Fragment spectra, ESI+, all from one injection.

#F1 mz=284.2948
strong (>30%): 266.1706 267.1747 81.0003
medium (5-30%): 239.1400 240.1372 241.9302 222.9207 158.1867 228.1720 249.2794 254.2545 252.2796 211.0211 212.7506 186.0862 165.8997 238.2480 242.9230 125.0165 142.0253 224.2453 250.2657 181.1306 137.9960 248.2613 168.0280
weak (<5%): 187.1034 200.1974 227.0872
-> Ion formula probably C18H38NO+. It comes off at 32.0 min.

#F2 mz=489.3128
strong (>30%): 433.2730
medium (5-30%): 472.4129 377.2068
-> Ion formula C29H46O4P+; adduct and structure open. This scan alone may not settle the call. Much of the strong signal is not assigned to this ion. It comes off at 32.3 min.

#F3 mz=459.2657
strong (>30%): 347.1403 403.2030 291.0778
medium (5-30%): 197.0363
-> Ion formula probably C27H40O4P+. Confidence 0.54. It comes off at 32.4 min.
Peak assignments: 403.2030 = C23H32O4P+; 347.1403 = C19H24O4P+; 291.0778 = C15H16O4P+; 197.0363 = C9H10O3P+

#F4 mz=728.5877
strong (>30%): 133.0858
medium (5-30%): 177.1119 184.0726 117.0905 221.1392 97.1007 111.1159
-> [M+NH4]+ of C38H78O11; a weak lead is CCCCCCCCCCCCCCCCCCOCCOCCOCCOCCOCCOCCOCCOCCOCCOCCO or something close to it. Class: Organooxygen compounds. Confidence 0.52. It comes off at 33.1 min.
Structure candidates for C38H78O11 [M+NH4]+, most likely first: 36% CCCCCCCCCCCCCCCCCCOCCOCCOCCOCCOCCOCCOCCOCCOCCOCCO; 64% not listed
Peak assignments: 184.0726 = C9H12O4+•; 117.0905 = C6H13O2+; 111.1159 = C8H15+; 97.1007 = C7H13+

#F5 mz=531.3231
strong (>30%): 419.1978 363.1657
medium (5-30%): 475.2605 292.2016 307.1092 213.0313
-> Ion formula probably C31H48O5P+. Confidence 0.62. It comes off at 33.4 min.
Peak assignments: 475.2605 = C27H40O5P+; 419.1978 = C23H32O5P+; 307.1092 = C16H20O4P+; 213.0313 = C9H10O4P+

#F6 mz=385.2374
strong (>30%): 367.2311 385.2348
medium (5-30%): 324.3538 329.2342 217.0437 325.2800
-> Ion formula C24H33O4+; adduct and structure open. This scan alone may not settle the call. It comes off at 33.8 min.

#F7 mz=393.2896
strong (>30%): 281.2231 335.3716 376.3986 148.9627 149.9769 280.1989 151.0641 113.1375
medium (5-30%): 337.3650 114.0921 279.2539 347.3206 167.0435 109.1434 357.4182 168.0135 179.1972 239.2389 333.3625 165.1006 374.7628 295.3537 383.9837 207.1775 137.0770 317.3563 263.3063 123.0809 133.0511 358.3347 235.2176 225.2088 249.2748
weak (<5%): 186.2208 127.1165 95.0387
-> By mass alone: 133.0511 C6H5N4+, 123.0809 C8H11O+. It comes off at 34.1 min.

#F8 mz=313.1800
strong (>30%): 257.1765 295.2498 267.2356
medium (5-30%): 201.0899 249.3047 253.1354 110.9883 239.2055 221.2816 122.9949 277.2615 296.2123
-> Ion formula C20H25O3+; adduct and structure open. This scan alone may not settle the call. Much of the strong signal is not assigned to this ion. It comes off at 34.3 min.

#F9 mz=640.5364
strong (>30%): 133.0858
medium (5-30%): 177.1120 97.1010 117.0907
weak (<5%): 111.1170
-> [M+NH4]+ of C34H70O9; a weak lead is CCCCCCCCCCCCCCCCCCOCCOCCOCCOCCOCCOCCOCCOCCO or something close to it. Class: Organooxygen compounds. Confidence 0.52. It comes off at 34.3 min.
Structure candidates for C34H70O9 [M+NH4]+, most likely first: 39% CCCCCCCCCCCCCCCCCCOCCOCCOCCOCCOCCOCCOCCOCCO; 61% not listed
Peak assignments: 117.0907 = C6H13O2+; 111.1170 = C8H15+; 97.1010 = C7H13+

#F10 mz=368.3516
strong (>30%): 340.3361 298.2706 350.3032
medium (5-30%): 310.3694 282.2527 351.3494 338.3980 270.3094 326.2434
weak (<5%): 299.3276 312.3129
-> Ion formula C23H46NO2+; adduct and structure open. This scan alone may not settle the call. It comes off at 34.8 min.

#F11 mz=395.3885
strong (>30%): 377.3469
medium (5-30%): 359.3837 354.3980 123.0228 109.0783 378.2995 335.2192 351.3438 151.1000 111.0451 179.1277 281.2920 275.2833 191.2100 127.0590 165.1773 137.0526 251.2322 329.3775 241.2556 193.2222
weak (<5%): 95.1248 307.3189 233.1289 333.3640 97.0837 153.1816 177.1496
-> Ion formula probably C26H51O2+. This scan alone may not settle the call. Much of the strong signal is not assigned to this ion. It comes off at 34.9 min.

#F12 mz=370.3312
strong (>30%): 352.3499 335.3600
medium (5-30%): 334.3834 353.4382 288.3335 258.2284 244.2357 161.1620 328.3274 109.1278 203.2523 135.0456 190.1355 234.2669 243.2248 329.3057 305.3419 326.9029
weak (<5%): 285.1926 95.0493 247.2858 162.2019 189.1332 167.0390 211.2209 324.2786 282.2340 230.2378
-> Ion formula probably C22H44NO3+. Much of the strong signal is not assigned to this ion. It comes off at 35.2 min.

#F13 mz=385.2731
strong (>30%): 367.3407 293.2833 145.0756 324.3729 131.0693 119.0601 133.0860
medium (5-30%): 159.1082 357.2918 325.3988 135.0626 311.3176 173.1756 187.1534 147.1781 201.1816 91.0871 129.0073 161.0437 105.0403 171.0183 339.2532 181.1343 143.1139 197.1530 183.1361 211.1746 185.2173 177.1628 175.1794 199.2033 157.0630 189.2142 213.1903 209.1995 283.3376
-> Ion formula probably C25H37O3+. Much of the strong signal is not assigned to this ion. It comes off at 35.6 min.

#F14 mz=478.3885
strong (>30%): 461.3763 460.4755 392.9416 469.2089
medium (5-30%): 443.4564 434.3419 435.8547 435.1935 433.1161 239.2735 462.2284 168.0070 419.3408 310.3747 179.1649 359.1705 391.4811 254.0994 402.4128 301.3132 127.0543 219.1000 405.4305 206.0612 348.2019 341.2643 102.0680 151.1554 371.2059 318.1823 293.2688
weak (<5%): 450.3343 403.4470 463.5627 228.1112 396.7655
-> Ion formula probably C29H52NO4+. Much of the strong signal is not assigned to this ion. It comes off at 36.5 min.

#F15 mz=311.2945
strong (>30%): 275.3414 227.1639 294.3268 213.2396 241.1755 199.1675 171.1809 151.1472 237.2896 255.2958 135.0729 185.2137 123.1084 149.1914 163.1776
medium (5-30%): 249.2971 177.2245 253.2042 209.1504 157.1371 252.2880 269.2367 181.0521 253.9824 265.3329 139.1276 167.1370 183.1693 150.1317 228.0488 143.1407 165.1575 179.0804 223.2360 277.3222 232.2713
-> Ion formula probably C20H39O2+. Much of the strong signal is not assigned to this ion. It comes off at 36.5 min.

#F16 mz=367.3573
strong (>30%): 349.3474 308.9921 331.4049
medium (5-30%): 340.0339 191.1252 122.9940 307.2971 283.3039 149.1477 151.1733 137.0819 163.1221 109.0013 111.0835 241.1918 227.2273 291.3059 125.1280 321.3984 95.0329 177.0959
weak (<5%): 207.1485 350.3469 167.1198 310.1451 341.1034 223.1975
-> A weak lead: FA 24:1, C24H46O2, [M+H]+. Much of the strong signal is not assigned to this ion. It comes off at 36.7 min.

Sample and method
Source: Homo sapiens
MS platform: LTQ Orbitrap Velos
Method: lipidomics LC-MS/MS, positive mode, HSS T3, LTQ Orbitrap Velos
Time: 24 h
Material: primary lung fibroblasts
Treatment: icMERS-CoV infection
Study: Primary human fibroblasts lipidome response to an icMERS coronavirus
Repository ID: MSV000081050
